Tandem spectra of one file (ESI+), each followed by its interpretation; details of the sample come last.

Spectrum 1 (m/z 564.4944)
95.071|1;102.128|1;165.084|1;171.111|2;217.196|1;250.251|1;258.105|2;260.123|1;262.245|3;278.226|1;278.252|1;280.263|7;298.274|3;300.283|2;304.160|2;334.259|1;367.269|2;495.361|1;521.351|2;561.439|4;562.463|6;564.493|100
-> The ion is C33H67NNaO4+. Another ion of the same compound would help confirm this. Retention time: 8.8 min.

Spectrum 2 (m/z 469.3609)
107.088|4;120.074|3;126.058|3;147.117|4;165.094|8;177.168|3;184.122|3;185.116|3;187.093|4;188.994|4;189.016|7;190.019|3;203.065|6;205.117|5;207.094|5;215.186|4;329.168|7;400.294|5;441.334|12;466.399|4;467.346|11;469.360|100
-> Losses from the precursor: C2H4 to 441.334. By mass alone: 147.117 C11H15+. Retention time: 8.9 min.

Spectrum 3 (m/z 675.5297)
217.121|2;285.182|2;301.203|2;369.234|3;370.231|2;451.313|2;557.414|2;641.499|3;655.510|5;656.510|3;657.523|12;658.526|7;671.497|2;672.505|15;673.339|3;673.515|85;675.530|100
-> Losses from the precursor: H2O to 657.523. Candidate ion formulas, none certain: C40H71N2O6+, score 0.16. Retention time: 8.9 min.

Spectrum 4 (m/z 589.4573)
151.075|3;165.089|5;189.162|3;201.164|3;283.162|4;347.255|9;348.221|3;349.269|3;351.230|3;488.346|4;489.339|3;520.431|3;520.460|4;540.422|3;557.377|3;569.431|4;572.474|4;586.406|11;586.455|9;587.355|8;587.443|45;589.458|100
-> Tentative composition C35H66KO4+. Another ion of the same compound would help confirm this. Retention time: 8.9 min.

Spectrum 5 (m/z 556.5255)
109.100|11 "C8H13+";240.267|16 "C16H34N+";252.268|55 "C17H34N+";253.269|9;254.246|22 "C16H32NO+";254.284|11 "C17H36N+";266.282|62 "C18H36N+";267.286|13;268.265|9 "C17H34NO+";270.277|68 "C17H36NO+";271.281|19;284.294|100 "C18H38NO+";285.295|18;288.284|7;299.199|9;302.308|14 "C18H40NO2+";312.288|9 "C19H38NO2+";520.506|44 "C34H66NO2+ loss of 2 H2O";521.510|15;538.515|93 "C34H68NO3+ loss of H2O";539.518|37;556.528|8 "C34H70NO4+ precursor"
-> Probably Cer 34:0;O3, C34H69NO4, as [M+H]+. Retention time: 9.0 min.

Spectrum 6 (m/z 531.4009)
135.115|6 "C10H15+";149.137|6;165.093|28;206.157|7;221.077|6;233.075|15;247.095|31 "C14H15O4+";248.096|9;263.090|8 "C14H15O5+";265.104|39 "C14H17O5+";428.394|6;454.326|9;467.350|7 "C31H47O3+ loss of C2H8O2";497.352|9;512.412|6;513.393|72 "C33H53O4+ loss of H2O";514.393|21;515.386|5;528.400|13;529.386|20;529.416|18;531.403|100 "C33H55O5+ precursor"
-> [M+H]+ of C33H54O5; a weak lead is vitamin e succinate, Cc1c(C)c2c(c(C)c1OC(=O)CCC(=O)O)CCC(C)(CCCC(C)CCCC(C)CCCC(C)C)O2 or something close to it. Retention time: 9.0 min.
Possible structures for C33H54O5 [M+H]+ (probability): vitamin e succinate, Cc1c(C)c2c(c(C)c1OC(=O)CCC(=O)O)CCC(C)(CCCC(C)CCCC(C)CCCC(C)C)O2 56%; Cc1c(C)c(OC(=O)CCC(=O)O)c(C)c2c1CCC(C)(CCCC(C)CCCC(C)CCCC(C)C)O2 5%; COC(=O)CC(=O)Oc1c(C)c(C)c2c(c1C)CCC(C)(CCCC(C)CCCC(C)CCCC(C)C)O2 5%; none of these 34%

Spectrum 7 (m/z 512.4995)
193.047|10;228.228|11;235.094|8;238.250|40;240.248|8;240.271|9 "C16H34N+";242.247|53 "C15H32NO+";243.253|17;252.268|48 "C17H34N+";253.265|8;256.266|54 "C16H34NO+";257.272|8;266.281|14 "C18H36N+";270.279|100 "C17H36NO+";271.281|8;284.298|26;288.289|24 "C17H38NO2+";476.489|8;494.423|12;494.493|93 "C32H64NO2+ loss of H2O";495.443|9;495.499|21
-> Ion C32H66NO3+, likely [M+H]+ of C32H65NO3; structure open. Class: Sphingolipids. Retention time: 9.1 min.

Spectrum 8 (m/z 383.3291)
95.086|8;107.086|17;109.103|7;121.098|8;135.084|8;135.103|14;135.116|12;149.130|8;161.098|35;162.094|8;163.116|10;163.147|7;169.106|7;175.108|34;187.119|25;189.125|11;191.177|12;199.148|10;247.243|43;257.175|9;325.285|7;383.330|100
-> The ion is C27H43O+. Retention time: 9.1 min.

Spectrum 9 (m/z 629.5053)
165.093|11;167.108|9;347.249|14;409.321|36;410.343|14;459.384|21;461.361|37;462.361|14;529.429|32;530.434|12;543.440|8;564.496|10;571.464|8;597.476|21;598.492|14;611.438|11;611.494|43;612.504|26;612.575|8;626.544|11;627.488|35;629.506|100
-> Losses from the precursor: H2O to 611.494. Candidate ion formulas, none certain: C35H69N2O7+, score 0.81; C42H65N2O2+, score 0.17. The first would be C35H68N2O7 as [M+H]+. If C35H69N2O7+: assigned ions: 611.494 C35H67N2O6+, 571.464 C32H63N2O6+, 529.429 C34H57O4+, 461.361 C24H49N2O6+, 459.384 C25H51N2O5+, 167.108 C10H15O2+. Retention time: 9.1 min.

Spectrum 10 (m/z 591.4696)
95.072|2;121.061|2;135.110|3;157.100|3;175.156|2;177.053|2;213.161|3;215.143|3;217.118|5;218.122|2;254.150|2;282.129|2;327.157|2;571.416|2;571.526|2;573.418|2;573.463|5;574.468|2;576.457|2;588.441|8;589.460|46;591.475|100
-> Tentative composition C35H68KO4+. Another ion of the same compound would help confirm this. Retention time: 9.1 min.

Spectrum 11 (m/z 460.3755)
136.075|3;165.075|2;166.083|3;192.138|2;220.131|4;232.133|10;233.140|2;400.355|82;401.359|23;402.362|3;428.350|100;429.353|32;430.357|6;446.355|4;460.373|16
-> Losses from the precursor: CH4O to 428.350, C2H4O2 to 400.355. Retention time: 9.1 min.

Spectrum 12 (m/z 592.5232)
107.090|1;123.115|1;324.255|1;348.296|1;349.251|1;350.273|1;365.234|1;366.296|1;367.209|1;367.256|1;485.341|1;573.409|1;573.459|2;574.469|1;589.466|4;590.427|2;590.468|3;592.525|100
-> Tentative composition C37H70NO4+. This scan alone may not settle the call. Retention time: 9.2 min.

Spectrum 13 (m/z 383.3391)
174.114|2;186.116|3;187.122|69 "C12H15N2+ loss of C14H28";188.126|9;199.124|3 "C13H15N2+ loss of C13H28";200.131|4;213.137|3 "C14H17N2+ loss of C12H26";368.317|10;369.318|3;383.339|100 "C26H43N2+ precursor"
-> Tentative composition C26H43N2+. Retention time: 9.3 min.

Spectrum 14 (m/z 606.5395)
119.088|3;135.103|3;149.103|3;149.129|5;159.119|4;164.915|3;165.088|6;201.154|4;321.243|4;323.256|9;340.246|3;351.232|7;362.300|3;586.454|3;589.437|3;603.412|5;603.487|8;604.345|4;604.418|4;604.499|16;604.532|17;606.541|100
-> Tentative composition C36H73NNaO4+. Another ion of the same compound would help confirm this. Retention time: 9.4 min.

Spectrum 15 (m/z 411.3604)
95.086|16 "C7H11+";105.068|9;107.085|13 "C8H11+";109.101|19 "C8H13+";121.062|15;121.101|11 "C9H13+";133.106|10;135.116|13 "C10H15+";137.132|16 "C10H17+";145.103|9 "C11H13+";149.093|16;149.131|22 "C11H17+";150.137|8;161.093|25;163.109|9;163.141|9;171.118|10 "C13H15+";175.114|24;177.165|19 "C13H21+";215.145|10 "C15H19O+ loss of C14H28";275.271|17 "C20H35+ loss of C9H12O";411.360|100 "C29H47O+ precursor"
-> Tentative composition C29H47O+. Class: Steroids and steroid derivatives. Retention time: 9.5 min.

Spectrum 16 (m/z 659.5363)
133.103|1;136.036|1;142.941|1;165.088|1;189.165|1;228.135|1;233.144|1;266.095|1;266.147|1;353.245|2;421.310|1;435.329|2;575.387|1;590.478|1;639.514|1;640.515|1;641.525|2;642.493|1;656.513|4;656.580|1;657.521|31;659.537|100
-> Candidate ion formulas, none certain: C37H75N2O5S+, score 0.43. Retention time: 9.5 min.

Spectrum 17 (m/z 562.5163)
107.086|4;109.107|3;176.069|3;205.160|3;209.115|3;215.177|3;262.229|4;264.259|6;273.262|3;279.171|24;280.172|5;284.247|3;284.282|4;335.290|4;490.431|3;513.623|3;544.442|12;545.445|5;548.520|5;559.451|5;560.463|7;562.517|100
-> The ion is C36H68NO3+. This scan alone may not settle the call. Retention time: 9.6 min.

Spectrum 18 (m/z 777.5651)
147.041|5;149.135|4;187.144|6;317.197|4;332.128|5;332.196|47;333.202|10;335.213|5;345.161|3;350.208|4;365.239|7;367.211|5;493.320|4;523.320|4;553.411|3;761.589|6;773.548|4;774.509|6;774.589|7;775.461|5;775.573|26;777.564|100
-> Tentative composition C44H82KO8+. Another ion of the same compound would help confirm this. Retention time: 9.6 min.

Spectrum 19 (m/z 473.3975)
111.115|3;119.087|4;135.081|4;136.084|3;147.084|8;149.096|6 "C10H13O+";150.099|2;153.087|9;164.996|3;165.092|68 "C10H13O2+";166.062|2;166.095|16;175.115|3;189.130|3;194.100|3;204.082|2;207.101|100 "C12H15O3+";208.105|16;209.100|3;218.114|3;442.368|4;443.370|3
-> [M+H]+ of C31H52O3; a weak lead is alpha-TOCHOPHERYL ACETATE, CC(=O)Oc1c(C)c(C)c2c(c1C)CCC(C)(CCCC(C)CCCC(C)CCCC(C)C)O2 or something close to it. This scan alone may not settle the call. Retention time: 9.6 min.
Possible structures for C31H52O3 [M+H]+ (probability): alpha-TOCHOPHERYL ACETATE, CC(=O)Oc1c(C)c(C)c2c(c1C)CCC(C)(CCCC(C)CCCC(C)CCCC(C)C)O2 52%; none of these 48%

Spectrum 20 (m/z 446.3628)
165.084|2;176.070|2;177.075|2;180.066|68 "C9H10NO3+";181.069|14;182.066|3;194.061|2;194.081|3 "C10H12NO3+";198.074|4;208.082|3;222.116|4;236.131|3;264.164|5;292.169|3;293.213|2;306.180|2;306.212|4;443.319|3;443.376|4;444.365|2;444.396|3;446.361|100 "C28H48NO3+ precursor"
-> Tentative composition C28H48NO3+. This scan alone may not settle the call. Retention time: 9.8 min.

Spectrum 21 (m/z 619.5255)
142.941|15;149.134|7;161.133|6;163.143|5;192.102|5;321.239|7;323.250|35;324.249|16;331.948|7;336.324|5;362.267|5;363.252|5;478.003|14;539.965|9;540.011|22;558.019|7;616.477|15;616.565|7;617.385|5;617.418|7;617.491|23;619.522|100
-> Unknown. Retention time: 9.9 min.

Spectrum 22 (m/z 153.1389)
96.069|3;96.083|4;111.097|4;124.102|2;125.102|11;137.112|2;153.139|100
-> The ion is C9H17N2+. This scan alone may not settle the call. Retention time: 11.6 min.

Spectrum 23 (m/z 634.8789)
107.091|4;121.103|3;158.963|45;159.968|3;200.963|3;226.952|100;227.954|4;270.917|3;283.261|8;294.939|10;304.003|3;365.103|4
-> Reads as inorganic or metal-containing ion. Retention time: 12.1 min.

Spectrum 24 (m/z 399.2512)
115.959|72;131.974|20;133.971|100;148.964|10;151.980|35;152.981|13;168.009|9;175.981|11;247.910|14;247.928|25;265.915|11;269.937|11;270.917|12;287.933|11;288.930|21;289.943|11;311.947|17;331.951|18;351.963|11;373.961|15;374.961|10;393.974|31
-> Tentative composition C18H40O7P+. This scan alone may not settle the call. Much of the strong signal is not assigned to this ion. Retention time: 12.6 min.

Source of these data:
Source given for the study: animalia
Mass spectrometer: maXis
Preparation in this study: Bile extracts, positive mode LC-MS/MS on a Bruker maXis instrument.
Run details: method: positive mode LC-MS/MS, maXis; material: feces
Data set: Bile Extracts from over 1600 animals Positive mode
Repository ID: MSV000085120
